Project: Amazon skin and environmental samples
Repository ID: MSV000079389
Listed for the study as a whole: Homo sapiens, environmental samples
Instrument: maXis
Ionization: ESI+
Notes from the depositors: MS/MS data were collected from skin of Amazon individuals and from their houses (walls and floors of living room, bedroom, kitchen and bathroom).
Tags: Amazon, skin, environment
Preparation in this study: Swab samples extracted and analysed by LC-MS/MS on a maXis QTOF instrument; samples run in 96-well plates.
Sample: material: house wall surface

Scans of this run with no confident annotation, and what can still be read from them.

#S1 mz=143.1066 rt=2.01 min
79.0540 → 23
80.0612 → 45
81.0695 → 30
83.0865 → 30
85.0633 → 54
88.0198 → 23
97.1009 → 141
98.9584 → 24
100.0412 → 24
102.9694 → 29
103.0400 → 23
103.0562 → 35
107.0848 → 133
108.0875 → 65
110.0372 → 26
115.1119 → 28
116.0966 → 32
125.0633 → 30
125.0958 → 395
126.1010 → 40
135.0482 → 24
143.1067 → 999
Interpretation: Precursor loses H2O to 125.0958, 2 H2O to 107.0848, CH2O2 to 97.1009. Ion C8H15O2+, likely [M+H]+ of C8H14O2; structure open. Likely class: Lactones. Confidence 0.83.
Structure candidates for C8H14O2 [M+H]+, most likely first: CCCC1CCCC(=O)O1 23%; gamma-Octanolactone, CCCCC1CCC(=O)O1 14%; 4,6-dimethyloxepan-2-one, CC1COC(=O)CC(C)C1 10%; not listed 53%

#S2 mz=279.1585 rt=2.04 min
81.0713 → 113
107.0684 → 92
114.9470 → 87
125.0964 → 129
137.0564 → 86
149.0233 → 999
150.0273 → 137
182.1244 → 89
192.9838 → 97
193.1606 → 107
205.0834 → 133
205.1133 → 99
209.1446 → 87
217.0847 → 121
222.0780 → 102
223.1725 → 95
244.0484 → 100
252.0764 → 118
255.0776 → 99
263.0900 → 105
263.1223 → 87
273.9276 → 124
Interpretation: Tentatively Dibutyl phthalate, CCCCOC(=O)c1ccccc1C(=O)OCCCC or a related isomer (C16H22O4, [M+H]+). Likely class: Benzene and substituted derivatives. Confidence 0.55.
Structure candidates for C16H22O4 [M+H]+, most likely first: Dibutyl phthalate, CCCCOC(=O)c1ccccc1C(=O)OCCCC 8%; Butyl isobutyl phthalate, CCCCOC(=O)c1ccccc1C(=O)OCC(C)C 4%; Octyl hydrogen phthalate, CCCCCCCCOC(=O)c1ccccc1C(=O)O 3%; not listed 85%

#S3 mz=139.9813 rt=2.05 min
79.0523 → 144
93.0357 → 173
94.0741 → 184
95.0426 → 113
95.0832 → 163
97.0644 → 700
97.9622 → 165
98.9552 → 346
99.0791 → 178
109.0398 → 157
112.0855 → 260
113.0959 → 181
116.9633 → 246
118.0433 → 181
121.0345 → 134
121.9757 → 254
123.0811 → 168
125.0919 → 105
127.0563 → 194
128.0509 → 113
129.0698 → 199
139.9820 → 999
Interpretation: No confident formula. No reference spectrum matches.

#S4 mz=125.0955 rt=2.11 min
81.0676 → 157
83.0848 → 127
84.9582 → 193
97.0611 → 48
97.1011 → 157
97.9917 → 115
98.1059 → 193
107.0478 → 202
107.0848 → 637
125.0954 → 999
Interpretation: Precursor loses H2O to 107.0848, CO to 97.1011, C2H2O to 83.0848. Ion formula probably C8H13O+. This scan alone may not settle the call. Confidence 0.69.

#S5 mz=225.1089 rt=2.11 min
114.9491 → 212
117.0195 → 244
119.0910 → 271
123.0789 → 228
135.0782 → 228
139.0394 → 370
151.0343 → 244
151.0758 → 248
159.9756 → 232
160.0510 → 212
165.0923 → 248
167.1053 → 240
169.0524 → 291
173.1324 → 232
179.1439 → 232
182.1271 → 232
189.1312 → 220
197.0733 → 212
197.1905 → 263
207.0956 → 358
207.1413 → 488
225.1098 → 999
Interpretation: Ion formula probably C10H18NaO4+. This scan alone may not settle the call.

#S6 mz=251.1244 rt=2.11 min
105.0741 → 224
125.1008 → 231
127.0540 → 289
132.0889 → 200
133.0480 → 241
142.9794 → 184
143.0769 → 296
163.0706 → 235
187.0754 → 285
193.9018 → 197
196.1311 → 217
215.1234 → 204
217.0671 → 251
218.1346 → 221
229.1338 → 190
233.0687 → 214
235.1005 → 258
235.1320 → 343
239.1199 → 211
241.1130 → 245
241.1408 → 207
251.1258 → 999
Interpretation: Ion formula probably C12H20NaO4+. This scan alone may not settle the call. Much of the strong signal is not assigned to this ion.

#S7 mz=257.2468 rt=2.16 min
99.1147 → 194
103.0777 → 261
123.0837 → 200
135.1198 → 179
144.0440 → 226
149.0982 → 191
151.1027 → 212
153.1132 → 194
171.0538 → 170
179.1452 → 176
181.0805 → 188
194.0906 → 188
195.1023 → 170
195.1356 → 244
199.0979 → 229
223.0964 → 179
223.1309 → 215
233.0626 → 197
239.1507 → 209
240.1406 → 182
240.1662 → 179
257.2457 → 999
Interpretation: Ion formula probably C16H33O2+. This scan alone may not settle the call. Much of the strong signal is not assigned to this ion.

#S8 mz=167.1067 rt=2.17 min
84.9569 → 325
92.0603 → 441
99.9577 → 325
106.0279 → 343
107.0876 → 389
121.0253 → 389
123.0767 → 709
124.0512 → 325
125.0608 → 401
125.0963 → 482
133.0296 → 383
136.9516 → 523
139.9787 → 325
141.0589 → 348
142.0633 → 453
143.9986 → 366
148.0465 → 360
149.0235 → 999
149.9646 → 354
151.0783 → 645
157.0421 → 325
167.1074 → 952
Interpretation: Precursor loses C2H2O to 125.0963. Composition C10H15O2+; not identified further. Much of the strong signal is not assigned to this ion.

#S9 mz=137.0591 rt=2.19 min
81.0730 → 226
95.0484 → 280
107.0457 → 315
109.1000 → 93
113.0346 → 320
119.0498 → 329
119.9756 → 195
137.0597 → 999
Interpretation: Precursor loses C2H2O to 95.0484. Ion formula probably C8H9O2+.

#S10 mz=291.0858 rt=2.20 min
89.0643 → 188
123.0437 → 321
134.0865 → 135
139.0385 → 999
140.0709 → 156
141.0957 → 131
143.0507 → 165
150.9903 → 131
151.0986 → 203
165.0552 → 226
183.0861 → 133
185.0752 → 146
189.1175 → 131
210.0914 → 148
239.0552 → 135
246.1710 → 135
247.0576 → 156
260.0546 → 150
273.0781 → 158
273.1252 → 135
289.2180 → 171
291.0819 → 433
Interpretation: Composition C15H15O6+; not identified further. Much of the strong signal is not assigned to this ion.

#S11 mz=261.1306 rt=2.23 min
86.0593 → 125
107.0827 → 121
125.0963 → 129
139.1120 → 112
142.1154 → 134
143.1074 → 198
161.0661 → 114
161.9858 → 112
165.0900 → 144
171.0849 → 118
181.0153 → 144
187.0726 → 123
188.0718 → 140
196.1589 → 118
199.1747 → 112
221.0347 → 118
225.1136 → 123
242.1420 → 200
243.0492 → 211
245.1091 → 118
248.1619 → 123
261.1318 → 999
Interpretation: Ion formula probably C10H22NaO6+. Another ion of the same compound would help confirm this.

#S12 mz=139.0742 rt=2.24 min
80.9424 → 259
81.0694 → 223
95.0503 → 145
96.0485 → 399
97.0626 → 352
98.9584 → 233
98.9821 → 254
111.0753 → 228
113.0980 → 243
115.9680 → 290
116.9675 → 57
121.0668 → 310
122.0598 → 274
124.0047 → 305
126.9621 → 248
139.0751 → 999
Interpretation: Precursor loses C2H2O to 97.0626. By mass alone: 81.0694 C6H9+. No confident formula. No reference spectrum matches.

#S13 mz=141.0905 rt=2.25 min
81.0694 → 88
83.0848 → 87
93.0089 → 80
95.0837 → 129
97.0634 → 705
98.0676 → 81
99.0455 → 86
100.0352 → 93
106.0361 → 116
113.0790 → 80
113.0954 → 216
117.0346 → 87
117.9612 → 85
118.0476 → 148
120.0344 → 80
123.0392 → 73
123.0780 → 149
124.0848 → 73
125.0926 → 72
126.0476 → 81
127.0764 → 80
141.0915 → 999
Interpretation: Precursor loses CO to 113.0954, C2H4O2 to 81.0694. Ion formula probably C8H13O2+.

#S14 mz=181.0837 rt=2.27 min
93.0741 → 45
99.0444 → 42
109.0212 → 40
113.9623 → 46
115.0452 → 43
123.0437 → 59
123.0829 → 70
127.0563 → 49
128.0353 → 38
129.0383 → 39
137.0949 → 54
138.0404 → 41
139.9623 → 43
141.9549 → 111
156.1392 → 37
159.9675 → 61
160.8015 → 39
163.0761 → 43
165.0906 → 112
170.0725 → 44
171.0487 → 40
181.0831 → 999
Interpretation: Composition C8H14NaO3+; not identified further. Another ion of the same compound would help confirm this.

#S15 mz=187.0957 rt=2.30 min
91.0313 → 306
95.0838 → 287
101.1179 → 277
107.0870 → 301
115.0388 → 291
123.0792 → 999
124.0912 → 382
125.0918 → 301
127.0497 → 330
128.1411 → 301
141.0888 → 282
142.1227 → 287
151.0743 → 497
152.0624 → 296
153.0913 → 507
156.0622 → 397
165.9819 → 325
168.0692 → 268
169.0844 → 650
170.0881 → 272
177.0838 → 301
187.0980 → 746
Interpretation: Precursor loses H2O to 169.0844, 2 H2O to 151.0743, CH2O2 + H2O to 123.0792. By mass alone: 127.0497 C5H7N2O2+, 115.0388 C5H7O3+. No confident formula. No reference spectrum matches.

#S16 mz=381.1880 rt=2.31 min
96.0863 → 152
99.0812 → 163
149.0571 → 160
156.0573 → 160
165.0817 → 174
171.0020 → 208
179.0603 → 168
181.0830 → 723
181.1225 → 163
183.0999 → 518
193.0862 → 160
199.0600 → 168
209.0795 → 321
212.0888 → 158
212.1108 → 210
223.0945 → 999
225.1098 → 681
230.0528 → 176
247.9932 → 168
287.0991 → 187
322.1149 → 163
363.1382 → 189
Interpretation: Precursor loses C3H9N to 322.1149. By mass alone: 99.0812 C6H11O+. No confident formula. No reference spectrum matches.

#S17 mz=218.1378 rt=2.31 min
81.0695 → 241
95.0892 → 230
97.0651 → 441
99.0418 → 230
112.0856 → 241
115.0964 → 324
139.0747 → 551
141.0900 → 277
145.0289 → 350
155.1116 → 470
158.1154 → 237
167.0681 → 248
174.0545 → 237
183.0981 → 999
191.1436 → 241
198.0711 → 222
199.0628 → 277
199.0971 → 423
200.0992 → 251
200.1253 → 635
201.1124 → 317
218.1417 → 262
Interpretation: Precursor loses C2H4O2 to 158.1154. Ion formula probably C10H20NO4+. This scan alone may not settle the call. Much of the strong signal is not assigned to this ion.

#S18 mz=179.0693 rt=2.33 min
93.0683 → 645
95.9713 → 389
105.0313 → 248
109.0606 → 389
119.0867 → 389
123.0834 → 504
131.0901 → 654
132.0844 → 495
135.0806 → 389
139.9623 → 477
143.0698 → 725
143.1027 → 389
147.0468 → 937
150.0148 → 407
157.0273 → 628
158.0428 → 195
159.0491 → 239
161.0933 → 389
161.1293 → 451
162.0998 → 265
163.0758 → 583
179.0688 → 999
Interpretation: Precursor loses C3H2O3 to 93.0683. Ion formula probably C8H12NaO3+. Another ion of the same compound would help confirm this. Much of the strong signal is not assigned to this ion.

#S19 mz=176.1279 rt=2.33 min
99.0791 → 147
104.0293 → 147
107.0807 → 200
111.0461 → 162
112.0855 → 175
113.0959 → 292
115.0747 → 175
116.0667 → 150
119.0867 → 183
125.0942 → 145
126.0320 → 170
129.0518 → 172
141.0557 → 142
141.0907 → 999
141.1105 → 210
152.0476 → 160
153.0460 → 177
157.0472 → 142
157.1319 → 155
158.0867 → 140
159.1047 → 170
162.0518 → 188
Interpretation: Precursor loses H2O + NH3 to 141.0907. Composition C8H18NO3+; not identified further. Much of the strong signal is not assigned to this ion.

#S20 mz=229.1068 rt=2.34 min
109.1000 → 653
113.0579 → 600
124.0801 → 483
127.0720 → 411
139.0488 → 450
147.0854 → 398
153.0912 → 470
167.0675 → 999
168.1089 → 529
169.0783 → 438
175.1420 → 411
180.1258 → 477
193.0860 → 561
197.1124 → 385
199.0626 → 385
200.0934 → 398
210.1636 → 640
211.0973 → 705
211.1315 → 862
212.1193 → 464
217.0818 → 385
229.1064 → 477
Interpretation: Precursor loses 2 H2O to 193.0860. Ion formula probably C11H17O5+. This scan alone may not settle the call. Much of the strong signal is not assigned to this ion.

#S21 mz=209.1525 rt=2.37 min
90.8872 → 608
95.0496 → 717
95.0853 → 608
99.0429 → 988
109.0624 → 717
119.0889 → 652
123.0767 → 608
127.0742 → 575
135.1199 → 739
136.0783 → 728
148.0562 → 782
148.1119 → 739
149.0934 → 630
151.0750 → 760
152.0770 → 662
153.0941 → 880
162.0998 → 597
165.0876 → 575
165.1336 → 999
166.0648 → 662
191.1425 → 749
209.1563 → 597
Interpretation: Precursor loses H2O to 191.1425. Ion formula probably C13H21O2+. This scan alone may not settle the call. Much of the strong signal is not assigned to this ion.

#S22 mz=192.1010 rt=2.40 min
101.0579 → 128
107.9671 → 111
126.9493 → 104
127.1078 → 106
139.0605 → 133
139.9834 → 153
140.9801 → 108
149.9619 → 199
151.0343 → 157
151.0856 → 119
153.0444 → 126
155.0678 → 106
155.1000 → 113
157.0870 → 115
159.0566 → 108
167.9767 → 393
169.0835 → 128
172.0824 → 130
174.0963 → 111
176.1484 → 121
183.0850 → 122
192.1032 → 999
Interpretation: Ion formula probably C11H14NO2+. This scan alone may not settle the call. Much of the strong signal is not assigned to this ion.
